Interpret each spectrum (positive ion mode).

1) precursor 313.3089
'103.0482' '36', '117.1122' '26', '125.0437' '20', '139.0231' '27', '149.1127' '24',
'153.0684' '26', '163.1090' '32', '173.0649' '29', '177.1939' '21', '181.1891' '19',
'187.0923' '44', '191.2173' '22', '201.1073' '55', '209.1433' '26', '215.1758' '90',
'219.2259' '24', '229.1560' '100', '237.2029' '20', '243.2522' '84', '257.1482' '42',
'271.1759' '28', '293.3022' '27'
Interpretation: Best ion formula, uncertain: C20H41O2+. Much of the strong signal is not assigned to this ion. It comes off at 2913 s.

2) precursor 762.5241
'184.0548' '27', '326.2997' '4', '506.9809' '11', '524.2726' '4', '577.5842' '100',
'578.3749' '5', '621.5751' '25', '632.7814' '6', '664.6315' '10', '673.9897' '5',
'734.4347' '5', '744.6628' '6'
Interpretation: Ion formula C40H77NO10P+; adduct and structure open. This scan alone may not settle the call. It comes off at 2998 s.

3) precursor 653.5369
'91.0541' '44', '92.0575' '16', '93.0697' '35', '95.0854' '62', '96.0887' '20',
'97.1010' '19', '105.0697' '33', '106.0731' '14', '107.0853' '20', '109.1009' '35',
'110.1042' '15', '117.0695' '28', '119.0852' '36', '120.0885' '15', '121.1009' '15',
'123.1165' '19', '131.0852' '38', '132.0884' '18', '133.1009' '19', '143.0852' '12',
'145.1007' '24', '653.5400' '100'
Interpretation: Low-mass fragments fit 145.1007 C11H13+, 143.0852 C11H11+, 133.1009 C10H13+, 131.0852 C10H11+, 123.1165 C9H15+, 121.1009 C9H13+, 119.0852 C9H11+, 117.0695 C9H9+, 109.1009 C8H13+, 107.0853 C8H11+, 105.0697 C8H9+, 97.1010 C7H13+, 95.0854 C7H11+, 93.0697 C7H9+, 91.0541 C7H7+. Commonly read as 91.0541 (benzyl or tropylium), though other structures fit. No formula scored well. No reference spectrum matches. It comes off at 2970 s.

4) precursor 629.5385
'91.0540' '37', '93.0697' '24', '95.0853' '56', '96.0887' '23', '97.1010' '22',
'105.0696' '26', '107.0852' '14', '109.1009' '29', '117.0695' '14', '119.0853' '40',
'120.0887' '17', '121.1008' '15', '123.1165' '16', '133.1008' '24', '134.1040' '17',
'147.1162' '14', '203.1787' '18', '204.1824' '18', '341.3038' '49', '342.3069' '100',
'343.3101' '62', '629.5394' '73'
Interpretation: Best ion formula, uncertain: C41H71O4+. What was isolated is the M+2 isotope of that ion. It comes off at 2981 s.

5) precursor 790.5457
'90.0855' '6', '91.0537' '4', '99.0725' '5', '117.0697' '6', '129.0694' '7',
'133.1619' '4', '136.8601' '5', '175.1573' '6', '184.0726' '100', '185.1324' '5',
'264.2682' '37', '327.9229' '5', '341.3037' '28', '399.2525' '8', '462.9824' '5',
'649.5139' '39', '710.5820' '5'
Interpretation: Low-mass fragments fit 129.0694 C10H9+, 117.0697 C9H9+. No formula scored well. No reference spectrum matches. It comes off at 2905 s.

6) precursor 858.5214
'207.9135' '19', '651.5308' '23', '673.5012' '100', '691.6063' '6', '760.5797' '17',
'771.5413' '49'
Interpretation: C46H78NNaO10P+; most likely C46H78NO10P as [M+Na]+. No structure assigned. Likely class: Glycerophospholipids. This scan alone may not settle the call. It comes off at 2947 s.

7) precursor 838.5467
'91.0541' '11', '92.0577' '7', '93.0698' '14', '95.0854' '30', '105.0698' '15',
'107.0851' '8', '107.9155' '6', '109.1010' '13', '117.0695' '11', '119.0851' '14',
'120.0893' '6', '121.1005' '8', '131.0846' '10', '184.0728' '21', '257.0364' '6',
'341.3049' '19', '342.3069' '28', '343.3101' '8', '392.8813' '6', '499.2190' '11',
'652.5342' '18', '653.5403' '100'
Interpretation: A weak lead: PS 40:6, C46H78NO10P, [M+H]+. What was isolated is the M+2 isotope of that ion. It comes off at 2936 s.

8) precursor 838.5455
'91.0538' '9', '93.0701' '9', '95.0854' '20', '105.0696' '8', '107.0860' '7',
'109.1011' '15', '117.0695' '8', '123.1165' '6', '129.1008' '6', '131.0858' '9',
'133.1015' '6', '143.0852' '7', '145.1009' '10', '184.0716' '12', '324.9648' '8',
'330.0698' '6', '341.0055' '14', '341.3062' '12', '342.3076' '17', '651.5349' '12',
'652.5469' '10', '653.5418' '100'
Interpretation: A weak lead: PS 40:6, C46H78NO10P, [M+H]+. What was isolated is the M+2 isotope of that ion. It comes off at 2997 s.

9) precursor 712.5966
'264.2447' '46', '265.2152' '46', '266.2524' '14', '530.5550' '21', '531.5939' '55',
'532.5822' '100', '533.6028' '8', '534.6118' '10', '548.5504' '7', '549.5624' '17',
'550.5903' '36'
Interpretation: A weak lead: HexCer 36:1;O2, C42H81NO8, [M+H-H2O]+. What was isolated is the M+2 isotope of that ion. It comes off at 2907 s.

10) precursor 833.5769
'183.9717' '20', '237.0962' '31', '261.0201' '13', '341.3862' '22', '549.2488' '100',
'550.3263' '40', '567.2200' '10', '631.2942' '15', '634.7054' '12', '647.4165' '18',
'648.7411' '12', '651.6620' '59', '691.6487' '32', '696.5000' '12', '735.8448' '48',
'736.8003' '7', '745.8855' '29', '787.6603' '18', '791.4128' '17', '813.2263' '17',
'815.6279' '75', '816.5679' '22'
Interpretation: Best ion formula, uncertain: C47H82N2O8P+. This scan alone may not settle the call. It comes off at 2952 s.

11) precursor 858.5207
'207.8754' '10', '651.6592' '21', '673.5382' '100', '674.5081' '8', '760.5957' '8',
'771.4464' '42' <C41H67NNaO9P+•>
Interpretation: C46H78NNaO10P+; most likely C46H78NO10P as [M+Na]+. No structure assigned. Likely class: Glycerophospholipids. This scan alone may not settle the call. It comes off at 3015 s.

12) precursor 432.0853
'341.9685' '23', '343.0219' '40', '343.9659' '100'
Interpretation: Reads as inorganic or metal-containing ion. It comes off at 2993 s.

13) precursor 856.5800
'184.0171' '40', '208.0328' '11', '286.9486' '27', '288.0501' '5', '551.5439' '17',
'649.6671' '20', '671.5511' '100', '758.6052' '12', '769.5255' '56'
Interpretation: Ion formula C50H83NO8P+; adduct and structure open. This scan alone may not settle the call. It comes off at 2889 s.

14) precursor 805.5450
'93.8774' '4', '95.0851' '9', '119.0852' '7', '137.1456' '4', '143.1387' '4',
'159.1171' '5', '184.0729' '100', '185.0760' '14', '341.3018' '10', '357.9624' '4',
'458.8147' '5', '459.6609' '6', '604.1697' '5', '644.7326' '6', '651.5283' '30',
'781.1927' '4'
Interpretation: Low-mass fragments fit 159.1171 C12H15+, 119.0852 C9H11+, 95.0851 C7H11+. No formula scored well. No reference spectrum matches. It comes off at 3007 s.

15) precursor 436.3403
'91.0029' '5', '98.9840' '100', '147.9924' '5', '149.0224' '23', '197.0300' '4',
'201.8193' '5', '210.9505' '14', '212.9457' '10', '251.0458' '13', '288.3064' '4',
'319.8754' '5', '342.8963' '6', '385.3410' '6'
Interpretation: Best ion formula, uncertain: C26H46NO4+. Much of the strong signal is not assigned to this ion. It comes off at 2892 s.

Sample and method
Organism or sample type: Mus musculus
Mass spectrometer: LTQ Orbitrap Velos
Strain: C57BL/6J
Treatment: wild-type West Nile virus
Time: 4 days
Extract: MPLEx chloroform/methanol, lipid phase
Method: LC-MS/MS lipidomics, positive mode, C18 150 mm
Material: brain cortex
Dataset: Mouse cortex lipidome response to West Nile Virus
